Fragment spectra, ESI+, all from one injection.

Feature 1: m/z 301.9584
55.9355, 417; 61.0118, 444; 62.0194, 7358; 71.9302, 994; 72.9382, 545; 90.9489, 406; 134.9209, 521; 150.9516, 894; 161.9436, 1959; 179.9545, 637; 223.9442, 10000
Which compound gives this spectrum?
Reads as inorganic or metal-containing ion. Retention time: 14.9 min.

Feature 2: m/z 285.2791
55.0551, 2102 C4H7+; 57.0708, 10000 C4H9+; 69.0707, 1884 C5H9+; 71.0864, 5278 C5H11+; 81.0707, 939 C6H9+; 83.0864, 1614 C6H11+; 85.1018, 2455 C6H13+; 89.0604, 2844; 95.0862, 1116 C7H11+; 97.1018, 1249 C7H13+; 103.0762, 2256 C5H11O2+; 109.1018, 796 C8H13+; 117.0915, 884 C6H13O2+; 285.2791, 5786 C18H37O2+ (precursor)
What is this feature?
Likely stearic acid, CCCCCCCCCCCCCCCCCC(=O)O or a close isomer (C18H36O2, [M+H]+). Likely class: Fatty Acyls. Retention time: 15.8 min.
Chance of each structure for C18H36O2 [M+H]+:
- stearic acid, CCCCCCCCCCCCCCCCCC(=O)O (0.40)
- ethyl hexadecanoate, CCCCCCCCCCCCCCCC(=O)OCC (0.06)
- not listed (0.54)

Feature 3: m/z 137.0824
54.0348, 824 C3H4N+ loss of C3H5N3; 67.0552, 700; 68.0504, 2622 C4H6N+ loss of C2H3N3; 69.0457, 1759 C3H5N2+ loss of C3H4N2; 69.0707, 683; 81.0707, 10000; 91.0549, 786; 95.0611, 6328 C5H7N2+ loss of CH2N2; 95.0863, 6216; 96.0564, 3740 C4H6N3+ loss of C2H3N; 109.1018, 719; 110.0719, 1527 C5H8N3+ loss of HCN; 120.0561, 1160 C6H6N3+ loss of NH3; 137.0824, 9448 C6H9N4+ (precursor)
Annotation?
The ion is C6H9N4+. Retention time: 15.1 min.

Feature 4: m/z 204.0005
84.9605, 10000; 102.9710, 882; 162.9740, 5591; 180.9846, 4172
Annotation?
Reads as inorganic or metal-containing ion. Retention time: 14.9 min.

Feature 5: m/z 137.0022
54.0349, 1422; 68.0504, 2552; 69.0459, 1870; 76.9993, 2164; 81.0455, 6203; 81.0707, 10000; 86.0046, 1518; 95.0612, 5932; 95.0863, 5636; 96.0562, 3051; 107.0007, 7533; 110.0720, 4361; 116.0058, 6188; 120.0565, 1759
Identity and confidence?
No confident formula. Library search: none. Retention time: 15.0 min.

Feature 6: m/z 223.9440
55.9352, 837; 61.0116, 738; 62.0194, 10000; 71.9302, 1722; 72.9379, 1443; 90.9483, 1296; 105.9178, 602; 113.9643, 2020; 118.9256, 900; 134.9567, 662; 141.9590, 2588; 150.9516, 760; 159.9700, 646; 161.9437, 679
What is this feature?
Reads as inorganic or metal-containing ion. Retention time: 14.8 min.

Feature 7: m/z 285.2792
55.0552, 2050 C4H7+; 57.0708, 10000 C4H9+; 69.0707, 2856 C5H9+; 71.0864, 6240 C5H11+; 81.0706, 760 C6H9+; 83.0863, 1622 C6H11+; 85.1019, 3655 C6H13+; 89.0605, 3738; 93.0708, 764 C7H9+; 95.0862, 1042 C7H11+; 97.1018, 1284 C7H13+; 103.0760, 2568 C5H11O2+; 117.0918, 1082 C6H13O2+; 285.2794, 5698 C18H37O2+ (precursor)
What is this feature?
Likely stearic acid, CCCCCCCCCCCCCCCCCC(=O)O or a close isomer (C18H36O2, [M+H]+). Likely class: Fatty Acyls. Retention time: 15.4 min.
Chance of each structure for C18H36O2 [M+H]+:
- stearic acid, CCCCCCCCCCCCCCCCCC(=O)O (0.40)
- ethyl hexadecanoate, CCCCCCCCCCCCCCCC(=O)OCC (0.06)
- not listed (0.54)

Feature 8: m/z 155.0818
70.0660, 1544 C4H8N+ loss of C3H3NO2; 81.0707, 229 C6H9+ loss of CH2N2O2; 82.0659, 481 C5H8N+ loss of C2H3NO2; 85.0404, 66 C3H5N2O+ loss of C4H6O; 95.0862, 111; 98.0608, 293 C5H8NO+ loss of C2H3NO; 99.0924, 457 C5H11N2+ loss of C2O2; 109.1020, 96; 113.9642, 78; 127.0871, 1472 C6H11N2O+ loss of CO; 155.0819, 10000 C7H11N2O2+ (precursor)
Annotation?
Likely Cyclo-prolylglycine, O=C1NCC(=O)N2CCCC12 or a close isomer (C7H10N2O2, [M+H]+). Likely class: Carboxylic acids and derivatives. Retention time: 15.2 min.
Chance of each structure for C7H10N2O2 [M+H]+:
- Cyclo-prolylglycine, O=C1NCC(=O)N2CCCC12 (0.46)
- not listed (0.54)

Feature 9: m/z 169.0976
61.0115, 426; 70.0660, 5532 C4H8N+ loss of C4H5NO2; 72.0452, 381 C3H6NO+ loss of C5H7NO; 81.0707, 301 C6H9+ loss of C2H4N2O2; 98.0607, 1168 C5H8NO+ loss of C3H5NO; 109.0653, 524 C7H9O+ loss of CH4N2O; 124.1123, 354; 125.1080, 333 C7H13N2+ loss of CO2; 141.1024, 553 C7H13N2O+ loss of CO; 150.9512, 312; 159.0068, 435; 169.0976, 10000 C8H13N2O2+ (precursor)
Annotation?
Tentatively Cyclo(-Ala-Pro), CC1N=C(O)C2CCCN2C1=O or a related isomer (C8H12N2O2, [M+H]+). Likely class: Carboxylic acids and derivatives. Retention time: 14.8 min.
Chance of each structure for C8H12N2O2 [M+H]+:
- Cyclo(-Ala-Pro), CC1N=C(O)C2CCCN2C1=O (0.40)
- not listed (0.60)

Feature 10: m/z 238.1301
71.0613, 453 C3H7N2+; 95.0613, 667 C5H7N2+; 112.0875, 3511 C5H10N3+; 113.0825, 795 C4H9N4+; 136.0873, 4846 C7H10N3+; 137.0825, 2693 C6H9N4+; 154.0980, 10000 C7H12N3O+ loss of C3H4N2O; 155.0929, 712 C6H11N4O+ loss of C4H5NO; 178.1092, 2047 C8H12N5+ loss of C2H4O2; 179.0937, 995 C8H11N4O+ loss of C2H5NO; 196.1198, 2211 C8H14N5O+ loss of C2H2O; 197.1291, 888; 238.1300, 659 C10H16N5O2+ (precursor)
Best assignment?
Tentative composition C10H16N5O2+. This ion alone may not settle the call. Retention time: 15.1 min.

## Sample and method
Sample origin: Akkermansia muciniphila
Acquired on: Q Exactive
Study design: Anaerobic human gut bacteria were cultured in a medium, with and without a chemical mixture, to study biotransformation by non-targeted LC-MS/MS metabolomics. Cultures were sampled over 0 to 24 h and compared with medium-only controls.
Sample: strain: ATCC BAA-835; time: 24 h; extract: methanol-water 1:1; treatment: chemical mixture added; method: C18 reverse phase, positive ESI, Q Exactive
Study: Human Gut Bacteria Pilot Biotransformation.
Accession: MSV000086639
